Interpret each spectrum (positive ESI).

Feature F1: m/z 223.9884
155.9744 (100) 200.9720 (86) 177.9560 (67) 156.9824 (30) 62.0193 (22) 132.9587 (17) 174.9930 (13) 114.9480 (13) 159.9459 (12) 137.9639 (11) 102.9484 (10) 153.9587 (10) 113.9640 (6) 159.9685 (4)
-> Reads as inorganic or metal-containing ion. Confidence 0.80. tR 13 s.

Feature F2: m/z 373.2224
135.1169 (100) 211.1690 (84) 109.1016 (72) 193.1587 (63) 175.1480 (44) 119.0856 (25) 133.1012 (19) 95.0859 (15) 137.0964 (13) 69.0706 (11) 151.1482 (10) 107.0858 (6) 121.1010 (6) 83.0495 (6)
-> C19H33O7+; most likely C19H32O7 as [M+H]+. No structure assigned. Class: Fatty Acyls. Confidence 0.97. tR 115 s.
Ranked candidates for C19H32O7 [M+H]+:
  CC1=CC(=O)CC(C)(C)C1CCC(C)OC1OC(CO)C(O)C(O)C1O: 0.12
  other: 0.88
Peak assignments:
  69.0706: C5H9+
  83.0495: C5H7O+
  95.0859: C7H11+
  107.0858: C8H11+
  109.1016: C8H13+
  119.0856: C9H11+
  121.1010: C9H13+
  133.1012: C10H13+
  135.1169: C10H15+
  137.0964: C9H13O+
  151.1482: C11H19+
  175.1480: C13H19+ (loss of C6H14O7)
  193.1587: C13H21O+ (loss of C6H12O6)
  211.1690: C13H23O2+ (loss of C6H10O5)

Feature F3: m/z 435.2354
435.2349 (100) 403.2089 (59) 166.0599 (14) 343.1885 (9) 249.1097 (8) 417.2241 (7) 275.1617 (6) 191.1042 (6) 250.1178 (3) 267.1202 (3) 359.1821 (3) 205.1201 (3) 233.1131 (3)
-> Tentative composition C22H36NaO7+. Confidence 0.65. tR 153 s.
Peak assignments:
  191.1042: C10H16NaO2+
  205.1201: C11H18NaO2+
  249.1097: C12H18NaO4+ (loss of C10H18O3)
  267.1202: C12H20NaO5+ (loss of C10H16O2)
  275.1617: C15H24NaO3+ (loss of C7H12O4)
  343.1885: C19H28NaO4+ (loss of C3H8O3)
  403.2089: C21H32NaO6+ (loss of CH4O)
  417.2241: C22H34NaO6+ (loss of H2O)
  435.2349: C22H36NaO7+ precursor

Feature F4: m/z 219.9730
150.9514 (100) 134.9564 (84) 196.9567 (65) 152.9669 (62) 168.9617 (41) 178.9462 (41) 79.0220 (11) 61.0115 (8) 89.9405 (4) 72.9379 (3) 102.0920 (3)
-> Reads as inorganic or metal-containing ion. Confidence 0.80. tR 182 s.

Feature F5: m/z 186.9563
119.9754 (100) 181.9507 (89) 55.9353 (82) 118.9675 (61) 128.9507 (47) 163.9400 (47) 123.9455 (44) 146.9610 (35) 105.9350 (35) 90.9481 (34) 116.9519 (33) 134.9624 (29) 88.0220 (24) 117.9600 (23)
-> Reads as inorganic or metal-containing ion. Confidence 0.80. tR 192 s.

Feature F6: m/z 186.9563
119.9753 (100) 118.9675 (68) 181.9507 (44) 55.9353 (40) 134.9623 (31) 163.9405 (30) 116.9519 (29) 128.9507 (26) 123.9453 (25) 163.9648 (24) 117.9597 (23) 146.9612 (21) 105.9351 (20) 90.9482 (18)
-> Reads as inorganic or metal-containing ion. Confidence 0.80. tR 231 s.

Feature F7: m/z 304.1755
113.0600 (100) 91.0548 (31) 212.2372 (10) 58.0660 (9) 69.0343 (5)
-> Likely C=C(C)C(=O)OCCOCCOCCOC(=O)C(=C)C (C14H22O6, [M+NH4]+). Confidence 0.75. tR 253 s.
Ranked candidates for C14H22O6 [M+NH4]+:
  C=C(C)C(=O)OCCOCCOCCOC(=O)C(=C)C: 0.75
  other: 0.25
Peak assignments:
  69.0343: C4H5O+ (piece *C(=O)C(=C)C)
  91.0548: C7H7+
  113.0600: C6H9O2+ (piece *CCOC(=O)C(=C)C)

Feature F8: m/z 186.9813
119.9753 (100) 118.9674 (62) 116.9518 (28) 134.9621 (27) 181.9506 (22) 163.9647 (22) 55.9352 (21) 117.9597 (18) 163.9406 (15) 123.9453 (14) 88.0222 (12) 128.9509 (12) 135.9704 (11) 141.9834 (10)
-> Reads as inorganic or metal-containing ion. Confidence 0.80. tR 263 s.

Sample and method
Sample origin: Antidesma acidum
Acquired on: Q Exactive
Preparation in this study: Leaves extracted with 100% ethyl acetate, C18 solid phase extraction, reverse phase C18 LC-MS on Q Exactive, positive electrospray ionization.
This injection: method: Q Exactive, reverse phase C18, ESI positive; extract: ethyl acetate (100%); material: leaves
Project: sdiv ecometabolomics toydataset
MassIVE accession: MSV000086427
